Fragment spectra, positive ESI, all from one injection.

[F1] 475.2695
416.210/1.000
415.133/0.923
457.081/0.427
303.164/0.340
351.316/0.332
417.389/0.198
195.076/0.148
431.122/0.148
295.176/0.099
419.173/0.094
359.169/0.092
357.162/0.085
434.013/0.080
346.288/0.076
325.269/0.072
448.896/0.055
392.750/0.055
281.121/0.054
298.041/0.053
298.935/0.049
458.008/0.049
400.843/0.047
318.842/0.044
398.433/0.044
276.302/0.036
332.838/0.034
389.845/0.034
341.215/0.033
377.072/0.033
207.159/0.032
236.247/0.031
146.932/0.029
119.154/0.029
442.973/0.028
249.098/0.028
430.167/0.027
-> Tentative composition C28H35N4O3+. A better scan would help confirm this. tR 3.7 min.

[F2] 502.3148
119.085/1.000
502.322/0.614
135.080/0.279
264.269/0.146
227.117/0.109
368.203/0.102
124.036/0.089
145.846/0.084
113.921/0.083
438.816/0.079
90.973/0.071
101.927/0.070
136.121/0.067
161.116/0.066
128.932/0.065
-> Small ions: 135.080 C9H11O+, 119.085 C9H11+. tR 3.7 min.

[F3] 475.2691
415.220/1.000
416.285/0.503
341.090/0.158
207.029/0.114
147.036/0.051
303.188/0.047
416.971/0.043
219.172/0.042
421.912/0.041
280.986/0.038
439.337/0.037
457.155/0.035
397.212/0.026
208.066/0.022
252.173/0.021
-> Tentative composition C28H35N4O3+. A better scan would help confirm this. Some main peaks are unassigned, so the spectrum may be mixed. tR 4.0 min.

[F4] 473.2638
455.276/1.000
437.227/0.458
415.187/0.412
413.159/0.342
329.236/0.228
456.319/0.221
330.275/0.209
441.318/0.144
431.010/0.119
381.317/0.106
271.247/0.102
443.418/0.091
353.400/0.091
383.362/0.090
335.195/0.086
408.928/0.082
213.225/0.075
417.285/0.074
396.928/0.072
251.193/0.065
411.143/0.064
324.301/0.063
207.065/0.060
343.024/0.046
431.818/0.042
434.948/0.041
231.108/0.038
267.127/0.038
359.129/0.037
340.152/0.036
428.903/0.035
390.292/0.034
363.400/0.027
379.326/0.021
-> Tentative composition C26H37N2O6+. A better scan would help confirm this. Some main peaks are unassigned, so the spectrum may be mixed. tR 4.5 min.

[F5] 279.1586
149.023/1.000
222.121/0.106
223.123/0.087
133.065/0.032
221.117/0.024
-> Likely formula C16H22O4 ([M+H]+, ion C16H23O4+). (p = 0.95). tR 4.5 min.
Peaks:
149.023: C8H5O3+
Chance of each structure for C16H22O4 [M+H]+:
Dibutyl phthalate, CCCCOC(=O)c1ccccc1C(=O)OCCCC 0.30
Diisobutyl phthalate, CC(C)COC(=O)c1ccccc1C(=O)OCC(C)C 0.11
MEHP, CCCCC(CC)COC(=O)c1ccccc1C(=O)O 0.07
Octyl hydrogen phthalate, CCCCCCCCOC(=O)c1ccccc1C(=O)O 0.05
none of these 0.47

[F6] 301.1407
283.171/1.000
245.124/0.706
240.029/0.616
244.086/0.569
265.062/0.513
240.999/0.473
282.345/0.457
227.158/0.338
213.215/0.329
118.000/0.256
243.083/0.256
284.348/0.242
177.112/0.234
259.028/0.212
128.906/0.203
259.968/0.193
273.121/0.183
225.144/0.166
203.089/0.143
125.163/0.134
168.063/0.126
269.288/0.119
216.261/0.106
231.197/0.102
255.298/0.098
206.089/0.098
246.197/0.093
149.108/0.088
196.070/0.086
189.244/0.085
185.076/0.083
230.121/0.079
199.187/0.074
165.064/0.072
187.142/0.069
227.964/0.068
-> Ion formula C16H22NaO4+; adduct and structure open. This ion alone may not settle the call. tR 4.7 min.

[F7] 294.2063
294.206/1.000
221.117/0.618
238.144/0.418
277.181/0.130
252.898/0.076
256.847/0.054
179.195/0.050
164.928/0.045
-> Tentative composition C17H28NO3+. (p = 0.82). tR 4.7 min.
Peaks:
221.117: C13H17O3+
238.144: C13H20NO3+
277.181: C17H25O3+
294.206: C17H28NO3+ precursor

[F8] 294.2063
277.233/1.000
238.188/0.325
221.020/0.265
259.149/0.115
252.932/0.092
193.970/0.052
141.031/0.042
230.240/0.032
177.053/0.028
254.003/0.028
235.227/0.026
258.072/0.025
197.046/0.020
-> Tentative composition C17H28NO3+. A better scan would help confirm this. Some main peaks are unassigned, so the spectrum may be mixed. tR 4.7 min.

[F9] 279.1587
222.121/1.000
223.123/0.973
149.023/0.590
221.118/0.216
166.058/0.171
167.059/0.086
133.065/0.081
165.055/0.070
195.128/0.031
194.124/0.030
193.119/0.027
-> Likely formula C16H22O4 ([M+H]+, ion C16H23O4+). tR 4.8 min.

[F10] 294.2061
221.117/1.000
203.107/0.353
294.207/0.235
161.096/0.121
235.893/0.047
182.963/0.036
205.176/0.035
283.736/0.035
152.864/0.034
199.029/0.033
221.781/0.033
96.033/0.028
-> Ion formula C17H28NO3+; adduct and structure open. A better scan would help confirm this. (p = 0.91). tR 4.8 min.
Peaks:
161.096: C11H13O+
221.117: C13H17O3+
294.207: C17H28NO3+ precursor

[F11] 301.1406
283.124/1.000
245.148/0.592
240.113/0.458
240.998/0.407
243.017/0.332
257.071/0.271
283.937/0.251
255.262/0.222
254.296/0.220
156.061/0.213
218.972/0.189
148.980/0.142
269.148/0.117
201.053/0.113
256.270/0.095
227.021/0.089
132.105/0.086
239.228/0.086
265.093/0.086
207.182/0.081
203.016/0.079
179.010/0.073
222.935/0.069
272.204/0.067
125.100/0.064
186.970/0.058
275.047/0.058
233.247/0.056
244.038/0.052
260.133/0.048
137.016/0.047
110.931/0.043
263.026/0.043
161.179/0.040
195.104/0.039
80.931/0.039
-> Ion formula C16H22NaO4+; adduct and structure open. This ion alone may not settle the call. tR 5.2 min.

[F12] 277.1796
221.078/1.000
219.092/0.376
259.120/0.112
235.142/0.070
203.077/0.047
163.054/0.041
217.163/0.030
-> Ion formula C17H25O3+; adduct and structure open. A better scan would help confirm this. Some main peaks are unassigned, so the spectrum may be mixed. tR 5.2 min.

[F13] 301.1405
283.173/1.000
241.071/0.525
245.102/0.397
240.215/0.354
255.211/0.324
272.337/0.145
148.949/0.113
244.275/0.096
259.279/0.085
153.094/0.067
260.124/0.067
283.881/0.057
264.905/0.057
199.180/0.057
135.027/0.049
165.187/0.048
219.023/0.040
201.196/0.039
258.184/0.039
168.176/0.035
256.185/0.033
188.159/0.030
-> Ion formula C16H22NaO4+; adduct and structure open. This ion alone may not settle the call. tR 5.3 min.

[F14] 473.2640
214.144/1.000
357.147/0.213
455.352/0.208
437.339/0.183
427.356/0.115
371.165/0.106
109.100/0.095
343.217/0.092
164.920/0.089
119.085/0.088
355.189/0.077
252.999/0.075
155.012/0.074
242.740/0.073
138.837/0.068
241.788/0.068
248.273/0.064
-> Tentative composition C26H37N2O6+. A better scan would help confirm this. (p = 0.69). tR 5.4 min.
Peaks:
109.100: C8H13+
119.085: C9H11+
214.144: C11H20NO3+
343.217: C24H27N2+
355.189: C22H27O4+

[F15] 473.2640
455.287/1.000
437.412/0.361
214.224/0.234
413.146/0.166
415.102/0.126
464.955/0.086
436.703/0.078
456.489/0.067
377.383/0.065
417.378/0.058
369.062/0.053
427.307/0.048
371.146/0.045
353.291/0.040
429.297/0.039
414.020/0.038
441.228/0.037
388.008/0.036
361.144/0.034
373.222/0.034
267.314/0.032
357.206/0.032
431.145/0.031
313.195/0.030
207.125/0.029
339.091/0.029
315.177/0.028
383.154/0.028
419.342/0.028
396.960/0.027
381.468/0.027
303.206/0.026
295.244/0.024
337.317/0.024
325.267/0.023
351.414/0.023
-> Tentative composition C26H37N2O6+. A better scan would help confirm this. Some main peaks are unassigned, so the spectrum may be mixed. tR 5.4 min.

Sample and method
Organism or sample type: Homo sapiens
Preparation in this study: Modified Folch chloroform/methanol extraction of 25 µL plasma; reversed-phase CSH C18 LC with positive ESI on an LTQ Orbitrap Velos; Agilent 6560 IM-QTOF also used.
Material: plasma
Method: LC-MS positive mode, Orbitrap Velos, CSH column
Extract: modified Folch chloroform/methanol
Dataset: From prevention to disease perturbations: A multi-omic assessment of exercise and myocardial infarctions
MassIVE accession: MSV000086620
